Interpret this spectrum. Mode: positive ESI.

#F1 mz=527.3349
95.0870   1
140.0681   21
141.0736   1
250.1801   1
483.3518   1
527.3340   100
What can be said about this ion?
Composition C30H48NaO6+; not identified further. This ion alone may not settle the call. Observed at 249 s.

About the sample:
Source given for the study: Homo sapiens
Acquired on: Q Exactive
Preparation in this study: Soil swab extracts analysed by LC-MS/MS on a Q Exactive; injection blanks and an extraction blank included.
Sample metadata: health: post rupture; setting: pine forest; time: 14 days since placement; treatment: corpse decomposition; material: soil beneath corpse left hip
Title: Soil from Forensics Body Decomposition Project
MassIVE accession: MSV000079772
